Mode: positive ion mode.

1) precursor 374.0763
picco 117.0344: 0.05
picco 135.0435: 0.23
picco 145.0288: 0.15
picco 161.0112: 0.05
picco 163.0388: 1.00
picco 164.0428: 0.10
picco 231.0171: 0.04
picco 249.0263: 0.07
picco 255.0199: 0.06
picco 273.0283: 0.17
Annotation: Not annotated. tR 2.1 min.

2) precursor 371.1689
picco 117.0343: 0.08 = C8H5O+
picco 135.0443: 0.18 = C8H7O2+
picco 143.0013: 0.04
picco 145.0275: 0.11 = C9H5O2+
picco 163.0389: 1.00 = C9H7O3+
picco 164.0418: 0.09
picco 203.0208: 0.05
picco 255.0164: 0.04
picco 273.0287: 0.08
picco 371.1692: 0.14 = precursor
Annotation: Best ion formula, uncertain: C16H28NaO8+. A better scan would help confirm this. Estimated probability 0.84. tR 2.2 min.

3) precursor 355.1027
picco 135.0442: 0.11 = C8H7O2+ (*C=Cc1ccc(O)c(O)c1)
picco 145.0292: 0.10 = C9H5O2+
picco 163.0387: 1.00 = C9H7O3+ caffeoyl acylium
picco 164.0434: 0.08
picco 203.0540: 0.05 = C8H11O6+
Annotation: [M+H]+ of C16H18O9, probably Chlorogenic Acid, O=C(C=Cc1ccc(O)c(O)c1)OC1CC(O)(C(=O)O)CC(O)C1O. Estimated probability 0.73. tR 2.7 min.
Possible structures for C16H18O9 [M+H]+ (probability): Chlorogenic Acid, O=C(C=Cc1ccc(O)c(O)c1)OC1CC(O)(C(=O)O)CC(O)C1O 73% | Cryptochlorogenic acid, O=C(C=Cc1ccc(O)c(O)c1)OC1C(O)CC(O)(C(=O)O)CC1O 4% | not listed 23%

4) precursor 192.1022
picco 107.0729: 0.10 = C7H9N+•
picco 108.0796: 0.21
picco 134.0592: 0.31 = C8H8NO+ (C3H6O lost)
picco 135.0453: 0.05
picco 149.0844: 0.25 = C9H11NO+•
picco 150.0918: 0.51 = C9H12NO+ (C2H2O lost)
picco 151.0927: 0.06
picco 174.0906: 0.07 = C11H12NO+ (H2O lost)
picco 181.0726: 0.04
picco 192.1015: 1.00 = precursor
Annotation: Composition C11H14NO2+; not identified further. A better scan would help confirm this. Estimated probability 0.96. tR 2.7 min.

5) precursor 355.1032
picco 135.0448: 0.16 = C8H7O2+ (*C=Cc1ccc(O)c(O)c1)
picco 145.0251: 0.12
picco 146.0286: 0.04
picco 163.0384: 1.00 = C9H7O3+ caffeoyl acylium
picco 164.0456: 0.06
picco 203.0525: 0.08
Annotation: [M+H]+ of C16H18O9, probably Chlorogenic Acid, O=C(C=Cc1ccc(O)c(O)c1)OC1CC(O)(C(=O)O)CC(O)C1O. Likely class: Cinnamic acids and derivatives. Estimated probability 0.73. tR 2.7 min.
Possible structures for C16H18O9 [M+H]+ (probability): Chlorogenic Acid, O=C(C=Cc1ccc(O)c(O)c1)OC1CC(O)(C(=O)O)CC(O)C1O 73% | Cryptochlorogenic acid, O=C(C=Cc1ccc(O)c(O)c1)OC1C(O)CC(O)(C(=O)O)CC1O 4% | not listed 23%

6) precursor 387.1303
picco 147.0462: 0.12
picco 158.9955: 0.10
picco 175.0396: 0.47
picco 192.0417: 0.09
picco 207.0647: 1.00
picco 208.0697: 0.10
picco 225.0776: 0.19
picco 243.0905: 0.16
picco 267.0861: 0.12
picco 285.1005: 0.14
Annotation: Precursor loses C6H10O5 to 225.0776. tR 2.9 min.

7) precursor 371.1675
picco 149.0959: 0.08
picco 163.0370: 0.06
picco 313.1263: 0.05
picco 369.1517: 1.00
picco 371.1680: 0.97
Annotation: Best ion formula, uncertain: C16H28NaO8+. A better scan would help confirm this. tR 3.0 min.

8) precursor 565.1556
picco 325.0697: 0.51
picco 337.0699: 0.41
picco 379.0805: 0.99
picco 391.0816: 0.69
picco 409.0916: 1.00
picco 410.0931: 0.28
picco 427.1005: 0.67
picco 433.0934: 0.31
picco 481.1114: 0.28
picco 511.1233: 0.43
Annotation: Composition C26H29O14+; not identified further. tR 3.2 min.

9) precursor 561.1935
picco 202.0527: 0.06
picco 351.1018: 0.07
picco 365.1235: 0.11 = C18H21O8+
picco 397.0903: 0.06 = C19H18NaO8+
picco 399.1440: 0.21 = C22H23O7+
picco 409.0951: 0.06
picco 561.1930: 1.00 = precursor
Annotation: Best ion formula, uncertain: C26H34NaO12+. Estimated probability 0.50. tR 3.4 min.
Possible structures for C26H34O12 [M+Na]+ (probability): Diosbulbinoside F, COC(=O)C1CC(O)CC2C1=C(OC1OC(CO)C(O)C(O)C1O)CC1C(=O)OC(c3ccoc3)CC12C 13% | not listed 87%

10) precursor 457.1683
picco 209.1161: 0.15
picco 245.0617: 0.07
picco 273.0405: 0.09
picco 289.0531: 0.07 = C9H14NaO9+
picco 371.1653: 0.40
picco 395.1683: 0.08 = C18H28NaO8+ (CH2O3 lost)
picco 413.1773: 1.00 = C18H30NaO9+ (CO2 lost)
picco 414.1796: 0.29
picco 415.1909: 0.13
picco 457.1666: 0.94 = precursor
Annotation: Likely formula C19H30O11 ([M+Na]+, ion C19H30NaO11+). A better scan would help confirm this. Estimated probability 0.87. tR 3.4 min.

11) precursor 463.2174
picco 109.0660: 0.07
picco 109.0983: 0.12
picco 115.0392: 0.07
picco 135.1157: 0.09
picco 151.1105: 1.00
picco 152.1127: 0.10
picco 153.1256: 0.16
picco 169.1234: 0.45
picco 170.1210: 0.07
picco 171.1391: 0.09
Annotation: Low-mass fragments fit 115.0392 C5H7O3+. tR 3.6 min.

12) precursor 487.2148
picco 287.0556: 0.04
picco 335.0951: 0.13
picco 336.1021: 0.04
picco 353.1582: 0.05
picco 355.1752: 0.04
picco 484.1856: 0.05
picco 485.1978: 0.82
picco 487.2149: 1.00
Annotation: Composition C21H36NaO11+; not identified further. A better scan would help confirm this. tR 3.7 min.

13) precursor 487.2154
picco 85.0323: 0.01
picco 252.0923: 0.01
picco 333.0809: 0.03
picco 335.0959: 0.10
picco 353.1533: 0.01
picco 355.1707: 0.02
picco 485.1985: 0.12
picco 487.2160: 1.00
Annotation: Composition C21H36NaO11+; not identified further. A better scan would help confirm this. tR 3.7 min.

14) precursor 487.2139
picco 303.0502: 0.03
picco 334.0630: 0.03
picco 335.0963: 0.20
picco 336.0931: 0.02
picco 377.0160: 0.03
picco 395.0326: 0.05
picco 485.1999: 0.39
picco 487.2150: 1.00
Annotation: Best ion formula, uncertain: C21H36NaO11+. tR 3.7 min.

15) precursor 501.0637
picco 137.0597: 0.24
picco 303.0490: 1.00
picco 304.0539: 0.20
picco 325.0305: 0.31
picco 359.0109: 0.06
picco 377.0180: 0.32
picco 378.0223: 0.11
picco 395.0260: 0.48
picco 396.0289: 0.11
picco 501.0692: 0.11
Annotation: Tentatively Quercetin-3-O-glucuronide, O=C(O)C1OC(Oc2c(-c3ccc(O)c(O)c3)oc3cc(O)cc(O)c3c2=O)C(O)C(O)C1O or a related isomer (C21H18O13, [M+Na]+). tR 3.8 min.

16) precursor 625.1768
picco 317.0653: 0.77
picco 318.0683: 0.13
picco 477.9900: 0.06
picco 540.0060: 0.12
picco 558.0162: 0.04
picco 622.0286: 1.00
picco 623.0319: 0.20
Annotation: Composition C28H33O16+; not identified further. Much of the strong signal is not assigned to this ion. tR 4.0 min.

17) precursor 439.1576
picco 191.1012: 0.11
picco 245.0630: 0.11 = C8H14NaO7+
picco 289.0532: 0.38 = C9H14NaO9+
picco 353.1517: 0.41
picco 355.1747: 0.18 = C18H27O7+ (CHNaO3 lost)
picco 387.1310: 0.14
picco 395.1676: 0.87 = C18H28NaO8+ (CO2 lost)
picco 396.1707: 0.12
picco 397.1852: 0.43
picco 439.1579: 1.00 = precursor
Annotation: Likely formula C19H28O10 ([M+Na]+, ion C19H28NaO10+). Another ion of the same compound would help confirm this. Estimated probability 0.75. tR 4.0 min.

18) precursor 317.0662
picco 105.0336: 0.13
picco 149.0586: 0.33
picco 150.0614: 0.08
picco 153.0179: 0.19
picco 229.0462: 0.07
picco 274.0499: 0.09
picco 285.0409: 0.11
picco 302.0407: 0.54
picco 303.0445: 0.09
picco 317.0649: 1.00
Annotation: Composition C16H13O7+; not identified further. A better scan would help confirm this. tR 4.1 min.

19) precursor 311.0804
picco 92.0500: 0.14 = C6H6N+ (*c1ccc(N)cc1)
picco 108.0445: 0.32 = C6H6NO+
picco 154.0607: 0.09 = C6H8N3O2+ (*Nc1cc(OC)nc(OC)n1)
picco 155.0681: 0.08
picco 156.0112: 0.38 = C6H6NO2S+ (*S(=O)(=O)c1ccc(N)cc1)
picco 156.0767: 1.00 = C6H10N3O2+ (*Nc1cc(OC)nc(OC)n1)
picco 157.0795: 0.07
picco 218.0223: 0.10 = C6H8N3O4S+ (*S(=O)(=O)Nc1cc(OC)nc(OC)n1)
picco 245.1028: 0.12 = C12H13N4O2+ (H2O2S lost)
picco 311.0803: 0.24 = precursor
Annotation: [M+H]+ of C12H14N4O4S, probably Sulfadimethoxine, COc1cc(NS(=O)(=O)c2ccc(N)cc2)nc(OC)n1. Estimated probability 0.79. tR 4.4 min.
Possible structures for C12H14N4O4S [M+H]+ (probability): Sulfadimethoxine, COc1cc(NS(=O)(=O)c2ccc(N)cc2)nc(OC)n1 79% | sulphamoprine, COc1cc(OC)nc(NS(=O)(=O)c2ccc(N)cc2)n1 9% | Sulfadoxine, COc1ncnc(NS(=O)(=O)c2ccc(N)cc2)c1OC 5% | not listed 7%

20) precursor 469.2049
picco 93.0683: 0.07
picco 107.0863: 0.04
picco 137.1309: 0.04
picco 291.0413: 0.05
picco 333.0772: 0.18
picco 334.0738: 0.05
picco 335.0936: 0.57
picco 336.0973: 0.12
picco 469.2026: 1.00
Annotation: Best ion formula, uncertain: C21H34NaO10+. A better scan would help confirm this. tR 4.4 min.

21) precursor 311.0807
picco 92.0504: 0.14 = C6H6N+ (*c1ccc(N)cc1)
picco 108.0449: 0.34 = C6H6NO+
picco 137.0944: 0.09
picco 154.0604: 0.11 = C6H8N3O2+ (*Nc1cc(OC)nc(OC)n1)
picco 155.0677: 0.10
picco 156.0113: 0.48 = C6H6NO2S+ (*S(=O)(=O)c1ccc(N)cc1)
picco 156.0771: 1.00 = C6H10N3O2+ (*Nc1cc(OC)nc(OC)n1)
picco 218.0208: 0.06
picco 245.1022: 0.10
picco 311.0811: 0.13 = precursor
Annotation: [M+H]+ of C12H14N4O4S, probably Sulfadimethoxine, COc1cc(NS(=O)(=O)c2ccc(N)cc2)nc(OC)n1. Likely class: Benzene and substituted derivatives. Estimated probability 0.78. tR 4.4 min.
Possible structures for C12H14N4O4S [M+H]+ (probability): Sulfadimethoxine, COc1cc(NS(=O)(=O)c2ccc(N)cc2)nc(OC)n1 78% | sulphamoprine, COc1cc(OC)nc(NS(=O)(=O)c2ccc(N)cc2)n1 9% | Sulfadoxine, COc1ncnc(NS(=O)(=O)c2ccc(N)cc2)c1OC 5% | not listed 8%

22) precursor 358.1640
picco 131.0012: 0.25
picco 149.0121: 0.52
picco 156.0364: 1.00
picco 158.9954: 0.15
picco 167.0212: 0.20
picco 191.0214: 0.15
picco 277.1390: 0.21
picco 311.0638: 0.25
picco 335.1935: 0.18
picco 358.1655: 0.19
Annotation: No annotation. tR 6.4 min.

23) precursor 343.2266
picco 83.0498: 0.65 = C5H7O+
picco 95.0859: 0.05 = C7H11+
picco 109.1004: 0.07 = C8H13+
picco 121.1013: 0.05 = C9H13+
picco 137.0597: 1.00 = C8H9O2+
picco 138.0634: 0.09
picco 163.0750: 0.06 = C10H11O2+
picco 177.0907: 0.22 = C11H13O2+
picco 189.0899: 0.04
picco 245.1526: 0.14 = C16H21O2+ (C6H10O lost)
Annotation: Likely formula C22H30O3 ([M+H]+, ion C22H31O3+). Estimated probability 0.86. tR 6.8 min.
Possible structures for C22H30O3 [M+H]+ (probability): Grifolinone A, CC(C)=CC(=O)CC(C)=CCCC(C)=CCc1c(O)cc(C)cc1O 10% | CC(C)=CC(=O)CC(C)=CCCC1(C)CCc2cc(O)c(C)cc2O1 (in silico) 5% | not listed 85%

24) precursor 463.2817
picco 81.0704: 0.08 = C6H9+
picco 95.0836: 0.09
picco 98.9837: 0.11 = H4O4P+
picco 127.0156: 0.11 = C2H8O4P+
picco 155.0099: 0.14 = C3H8O5P+
picco 183.0416: 0.11 = C5H12O5P+
picco 201.0506: 0.11
picco 337.2223: 0.08
picco 337.2735: 1.00 = C21H37O3+
picco 338.2776: 0.33
Annotation: Tentatively CCCCCC=CCC=CCCCCCCCC(=O)OCC(O)COP(=O)(O)OCC or a related isomer (C23H43O7P, [M+H]+). Likely class: Glycerophospholipids. Estimated probability 0.52. tR 7.4 min.
Possible structures for C23H43O7P [M+H]+ (probability): CCCCCC=CCC=CCCCCCCCC(=O)OCC(O)COP(=O)(O)OCC 41% | CCCCCC=CCC=CCCCCCCCC(=O)OC(CO)COP(=O)(O)OCC (in silico) 5% | not listed 54%

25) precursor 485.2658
picco 95.0846: 0.07 = C7H11+
picco 109.1016: 0.09 = C8H13+
picco 133.1020: 0.06 = C10H13+
picco 148.9972: 1.00 = C2H7NaO4P+
picco 167.0090: 0.09
picco 218.9929: 0.05
picco 337.2733: 0.77 = C21H37O3+
picco 338.2779: 0.21
picco 359.2538: 0.07
picco 485.2628: 0.46 = precursor
Annotation: Tentatively CCCCCC=CCC=CCCCCCCCC(=O)OCC(O)COP(=O)(O)OCC or a related isomer (C23H43O7P, [M+Na]+). Likely class: Glycerophospholipids. Estimated probability 0.52. tR 7.5 min.
Possible structures for C23H43O7P [M+Na]+ (probability): CCCCCC=CCC=CCCCCCCCC(=O)OCC(O)COP(=O)(O)OCC 35% | CCCCCC=CCC=CCCCCCCCC(=O)OCC(O)COP(=O)(OC)OC (in silico) 7% | not listed 58%

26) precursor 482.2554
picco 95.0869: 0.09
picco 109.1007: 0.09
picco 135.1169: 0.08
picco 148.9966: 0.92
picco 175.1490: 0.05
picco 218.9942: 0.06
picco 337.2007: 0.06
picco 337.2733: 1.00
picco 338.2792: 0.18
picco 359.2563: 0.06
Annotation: Low-mass fragments fit 135.1169 C10H15+, 109.1007 C8H13+. tR 7.5 min.

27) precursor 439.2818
picco 71.0860: 0.04
picco 98.9850: 0.19 = H4O4P+
picco 127.0168: 0.33
picco 155.0099: 0.51 = C3H8O5P+
picco 183.0422: 0.54 = C5H12O5P+
picco 201.0526: 0.10 = C5H14O6P+
picco 239.2402: 0.04
picco 257.2466: 0.04 = C16H33O2+
picco 313.2737: 1.00 = C19H37O3+
picco 314.2758: 0.24
Annotation: Tentatively CCCCCCCCCCCCCCCC(=O)OCC(O)COP(=O)(O)OCC or a related isomer (C21H43O7P, [M+H]+). Estimated probability 0.69. tR 7.9 min.
Possible structures for C21H43O7P [M+H]+ (probability): CCCCCCCCCCCCCCCC(=O)OCC(O)COP(=O)(O)OCC 69% | CCCCCCCCCCCCCCCC(=O)OCC(O)COP(=O)(OC)OC 7% | not listed 24%

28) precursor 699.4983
picco 121.0985: 0.09
picco 183.0420: 0.17 = C5H12O5P+
picco 239.2371: 0.12 = C16H31O+
picco 261.2225: 0.14
picco 313.2764: 0.14
picco 335.2572: 0.14 = C21H35O3+
picco 573.4867: 1.00 = C37H65O4+
picco 574.4880: 0.43
picco 575.5021: 0.18 = C37H67O4+
picco 577.5203: 0.15 = C37H69O4+
Annotation: Tentatively CCC=CCC=CCC=CCCCCCCCC(=O)OC(COC(=O)CCCCCCCCCCCCCCC)COP(=O)(O)OCC or a related isomer (C39H71O8P, [M+H]+). Estimated probability 0.67. tR 8.3 min.
Possible structures for C39H71O8P [M+H]+ (probability): CCC=CCC=CCC=CCCCCCCCC(=O)OC(COC(=O)CCCCCCCCCCCCCCC)COP(=O)(O)OCC 67% | CCC=CCC=CCC=CCCCCCCCC(=O)OCC(COP(=O)(O)OCC)OC(=O)CCCCCCCCCCCCCCC (in silico) 4% | not listed 29%

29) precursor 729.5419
picco 183.0417: 0.10 = C5H12O5P+
picco 263.2431: 0.06
picco 267.2723: 0.08
picco 337.2736: 0.09 = C21H37O3+
picco 599.5049: 0.06 = C39H67O4+
picco 600.5077: 0.34
picco 601.5167: 0.13
picco 603.5340: 1.00 = C39H71O4+
picco 604.5432: 0.42 = C39H72O4+•
picco 605.5458: 0.16
Annotation: Tentatively CCCCCC=CCC=CCCCCCCCC(=O)OC(COC(=O)CCCCCCCCCCCCCCCCC)COP(=O)(O)OCC or a related isomer (C41H77O8P, [M+H]+). Estimated probability 0.63. tR 8.5 min.
Possible structures for C41H77O8P [M+H]+ (probability): CCCCCC=CCC=CCCCCCCCC(=O)OC(COC(=O)CCCCCCCCCCCCCCCCC)COP(=O)(O)OCC 63% | not listed 37%

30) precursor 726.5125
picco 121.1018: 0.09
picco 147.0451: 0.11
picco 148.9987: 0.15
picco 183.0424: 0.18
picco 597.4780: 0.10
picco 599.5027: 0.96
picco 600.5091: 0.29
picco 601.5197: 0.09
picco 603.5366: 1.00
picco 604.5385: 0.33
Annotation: Unknown. tR 8.7 min.

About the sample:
Source given for the study: food metagenome
Instrument: maXis
Study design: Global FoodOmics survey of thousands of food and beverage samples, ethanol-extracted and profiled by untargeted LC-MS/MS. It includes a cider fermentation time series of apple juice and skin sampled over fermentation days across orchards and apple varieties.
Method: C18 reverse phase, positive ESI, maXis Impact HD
Material: food
Extract: ethanol-water
Data set: GFOP - Food - Plate1-26;28
